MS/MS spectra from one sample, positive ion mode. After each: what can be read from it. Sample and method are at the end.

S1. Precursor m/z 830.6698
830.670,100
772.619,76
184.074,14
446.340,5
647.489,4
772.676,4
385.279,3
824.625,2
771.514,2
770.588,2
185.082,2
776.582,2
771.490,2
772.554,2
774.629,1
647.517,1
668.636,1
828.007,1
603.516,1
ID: Tentatively the lipid PC 39:1 (C47H92NO8P, [M+H]+). A better scan would help confirm this. Confidence 0.54. Retention time: 7.9 min.
Assigned peaks: 830.670 precursor; 772.619 C44H87NO7P+ (loss of C3H6O); 184.074 C5H15NO4P+

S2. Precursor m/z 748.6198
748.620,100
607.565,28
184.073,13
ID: Tentatively the lipid PC O-34:0 (C42H86NO7P, [M+H]+). Confidence 0.58. Retention time: 8.0 min.
Assigned peaks: 748.620 precursor; 607.565 C39H75O4+ (loss of C3H12NO3P); 184.073 C5H15NO4P+

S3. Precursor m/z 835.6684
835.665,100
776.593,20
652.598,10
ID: [M+Na]+ of SM 42:2;O2, C47H93N2O6P. Confidence 0.95. Retention time: 8.1 min.
Assigned peaks: 835.665 precursor; 776.593 C44H84NNaO6P+ (loss of C3H9N)

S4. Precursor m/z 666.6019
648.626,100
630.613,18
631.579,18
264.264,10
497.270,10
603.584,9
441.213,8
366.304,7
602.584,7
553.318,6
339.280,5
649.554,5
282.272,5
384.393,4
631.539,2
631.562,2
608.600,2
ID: Ion formula probably C41H80NO5+. A better scan would help confirm this. Retention time: 8.1 min.

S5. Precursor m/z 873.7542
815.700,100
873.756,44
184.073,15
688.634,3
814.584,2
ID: Ion formula probably C50H101N2O9+. Another ion of the same compound would help confirm this. Confidence 0.67. Retention time: 8.5 min.
Assigned peaks: 873.756 precursor; 815.700 C48H95O9+ (loss of C2H6N2); 184.073 C9H12O4+•

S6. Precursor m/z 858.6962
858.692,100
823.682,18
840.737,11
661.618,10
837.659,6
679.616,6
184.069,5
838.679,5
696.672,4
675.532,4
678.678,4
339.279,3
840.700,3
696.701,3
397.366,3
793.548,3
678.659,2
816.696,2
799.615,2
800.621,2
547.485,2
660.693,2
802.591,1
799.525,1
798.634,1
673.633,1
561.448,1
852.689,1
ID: C49H97NO8P+; most likely C49H96NO8P as [M+H]+. No structure assigned. A better scan would help confirm this. Confidence 0.86. Retention time: 8.6 min.
Assigned peaks: 858.692 precursor; 823.682 C49H94NO6P+•; 800.621 C45H87NO8P+ (loss of C4H10); 798.634 C46H89NO7P+ (loss of C3H8O); 696.701 C48H90NO+ (loss of CH7O7P); 679.616 C43H84O3P+ (loss of C6H13NO5); 678.678 C44H88NO3+ (loss of C5H9O5P); 675.532 C38H76O7P+ (loss of C11H21NO); 661.618 C46H79NO+•; 547.485 C32H68O4P+; 397.366 C25H49O3+

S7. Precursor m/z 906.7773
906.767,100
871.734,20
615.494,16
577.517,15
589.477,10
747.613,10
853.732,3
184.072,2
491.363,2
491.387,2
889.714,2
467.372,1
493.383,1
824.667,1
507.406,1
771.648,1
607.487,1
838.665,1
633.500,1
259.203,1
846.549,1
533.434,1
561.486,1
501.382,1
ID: Ion formula probably C55H104NO8+. The call may need more than this one scan. Retention time: 8.8 min.

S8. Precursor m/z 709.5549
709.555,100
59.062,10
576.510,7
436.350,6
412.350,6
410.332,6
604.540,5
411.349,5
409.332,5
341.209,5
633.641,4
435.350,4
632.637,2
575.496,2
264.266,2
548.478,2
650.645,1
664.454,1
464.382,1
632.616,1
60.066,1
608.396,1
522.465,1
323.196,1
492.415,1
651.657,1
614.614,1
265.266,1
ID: Ion formula probably C47H74NaO3+. Another ion of the same compound would help confirm this. Retention time: 9.0 min.

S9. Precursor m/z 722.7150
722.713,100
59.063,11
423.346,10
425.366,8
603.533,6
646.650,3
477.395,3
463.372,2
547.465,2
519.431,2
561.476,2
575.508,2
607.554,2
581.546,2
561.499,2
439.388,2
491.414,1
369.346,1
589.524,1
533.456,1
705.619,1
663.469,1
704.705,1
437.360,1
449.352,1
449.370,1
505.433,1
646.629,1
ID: Precursor loses H2O to 704.705. No formula scored well. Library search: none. Retention time: 9.1 min.

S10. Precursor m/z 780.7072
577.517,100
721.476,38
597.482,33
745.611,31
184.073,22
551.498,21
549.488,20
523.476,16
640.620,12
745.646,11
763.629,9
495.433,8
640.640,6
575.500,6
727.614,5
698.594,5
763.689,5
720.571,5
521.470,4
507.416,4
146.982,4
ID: C48H94NO6+; most likely C48H90O6 as [M+NH4]+. No structure assigned. Likely class: Glycerolipids. Confidence 0.76. Retention time: 9.3 min.
Assigned peaks: 577.517 C37H69O4+; 549.488 C35H65O4+; 523.476 C33H63O4+; 184.073 C9H12O4+•

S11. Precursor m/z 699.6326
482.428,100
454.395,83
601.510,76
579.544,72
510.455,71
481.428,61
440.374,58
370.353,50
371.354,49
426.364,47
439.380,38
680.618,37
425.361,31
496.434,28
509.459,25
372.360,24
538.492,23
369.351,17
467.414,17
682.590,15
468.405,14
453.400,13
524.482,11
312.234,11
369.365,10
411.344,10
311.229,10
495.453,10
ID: Ion formula probably C42H84NO6+. What was isolated is the M+1 isotope of that ion. Retention time: 9.3 min.

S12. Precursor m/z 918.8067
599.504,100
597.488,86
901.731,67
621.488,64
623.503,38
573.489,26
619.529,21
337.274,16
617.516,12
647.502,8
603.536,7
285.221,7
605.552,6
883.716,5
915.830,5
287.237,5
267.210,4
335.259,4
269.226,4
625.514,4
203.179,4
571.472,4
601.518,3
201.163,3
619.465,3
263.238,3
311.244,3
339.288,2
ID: Ion formula probably C57H108NO7+. Retention time: 9.8 min.

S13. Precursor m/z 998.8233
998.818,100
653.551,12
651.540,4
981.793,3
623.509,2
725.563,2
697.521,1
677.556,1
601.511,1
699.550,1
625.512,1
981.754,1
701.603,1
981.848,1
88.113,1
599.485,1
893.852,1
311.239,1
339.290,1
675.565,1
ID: Ion formula probably C65H108NO6+. Confidence 0.69. Retention time: 10.3 min.
Assigned peaks: 998.818 precursor; 981.793 C65H105O6+ (loss of NH3); 725.563 C45H75NO6+•; 697.521 C47H69O4+; 653.551 C43H73O4+; 599.485 C42H63O2+; 339.290 C21H39O3+; 311.239 C22H31O+

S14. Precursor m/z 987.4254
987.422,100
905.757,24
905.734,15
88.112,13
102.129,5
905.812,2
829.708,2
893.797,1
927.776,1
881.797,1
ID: By mass alone: 102.129 C6H16N+, 88.112 C5H14N+. No formula scored well. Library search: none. Retention time: 10.5 min.

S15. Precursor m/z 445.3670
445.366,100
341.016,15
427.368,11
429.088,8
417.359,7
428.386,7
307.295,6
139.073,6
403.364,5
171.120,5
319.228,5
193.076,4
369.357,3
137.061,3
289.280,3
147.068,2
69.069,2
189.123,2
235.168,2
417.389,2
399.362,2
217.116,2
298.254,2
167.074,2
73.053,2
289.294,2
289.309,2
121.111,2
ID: Ion formula probably C29H49O3+. A better scan would help confirm this. Retention time: 10.8 min.

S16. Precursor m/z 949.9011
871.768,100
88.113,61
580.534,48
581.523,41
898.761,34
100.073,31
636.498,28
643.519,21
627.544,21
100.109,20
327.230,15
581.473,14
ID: Ion formula probably C60H118NO6+. What was isolated is the M+1 isotope of that ion. Retention time: 10.9 min.

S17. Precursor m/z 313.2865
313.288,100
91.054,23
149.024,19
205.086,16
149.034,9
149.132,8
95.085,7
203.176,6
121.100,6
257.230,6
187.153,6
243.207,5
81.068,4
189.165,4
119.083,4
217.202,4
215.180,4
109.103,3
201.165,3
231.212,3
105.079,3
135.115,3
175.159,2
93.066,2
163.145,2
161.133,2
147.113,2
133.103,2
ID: By mass alone: 149.132 C11H17+, 147.113 C6H15N2O2+, 95.085 C7H11+, 91.054 C7H7+. Commonly read as 91.054 (benzyl or tropylium), though other structures fit. No formula scored well. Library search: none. Retention time: 11.0 min.

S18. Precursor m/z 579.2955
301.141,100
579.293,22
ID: Ion formula C32H44NaO8+; adduct and structure open. A better scan would help confirm this. Confidence 0.97. Retention time: 11.1 min.
Assigned peaks: 579.293 precursor; 301.141 C16H22NaO4+

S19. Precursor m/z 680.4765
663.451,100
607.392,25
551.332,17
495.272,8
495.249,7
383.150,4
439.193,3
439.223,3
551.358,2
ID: Likely Tris(2,4-di-tert-butylphenyl)phosphate, CC(C)(C)c1ccc(OP(=O)(Oc2ccc(C(C)(C)C)cc2C(C)(C)C)Oc2ccc(C(C)(C)C)cc2C(C)(C)C)c(C(C)(C)C)c1 or a close isomer (C42H63O4P, [M+NH4]+). Confidence 0.77. Retention time: 11.2 min.
Assigned peaks: 663.451 C42H64O4P+ (loss of NH3); 607.392 C38H56O4P+ (loss of C4H11N); 551.332 C34H48O4P+ (loss of C8H19N)
Ranked candidates for C42H63O4P [M+NH4]+: 36% Tris(2,4-di-tert-butylphenyl)phosphate, CC(C)(C)c1ccc(OP(=O)(Oc2ccc(C(C)(C)C)cc2C(C)(C)C)Oc2ccc(C(C)(C)C)cc2C(C)(C)C)c(C(C)(C)C)c1; 4% tris(3,5-ditert-butylphenyl) phosphate, CC(C)(C)c1cc(OP(=O)(Oc2cc(C(C)(C)C)cc(C(C)(C)C)c2)Oc2cc(C(C)(C)C)cc(C(C)(C)C)c2)cc(C(C)(C)C)c1; 60% none of these

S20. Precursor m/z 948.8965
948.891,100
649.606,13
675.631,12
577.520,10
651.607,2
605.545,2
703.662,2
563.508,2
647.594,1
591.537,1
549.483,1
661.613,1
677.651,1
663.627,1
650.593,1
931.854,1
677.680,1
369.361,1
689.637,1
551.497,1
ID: Ion formula C60H118NO6+; adduct and structure open. Likely class: Glycerolipids. Confidence 1.00. Retention time: 11.5 min.
Assigned peaks: 948.891 precursor; 703.662 C46H87O4+; 677.680 C45H89O3+; 675.631 C44H83O4+; 663.627 C43H83O4+; 661.613 C43H81O4+; 647.594 C42H79O4+; 591.537 C38H71O4+; 577.520 C37H69O4+

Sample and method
Run type: pooled QC
Data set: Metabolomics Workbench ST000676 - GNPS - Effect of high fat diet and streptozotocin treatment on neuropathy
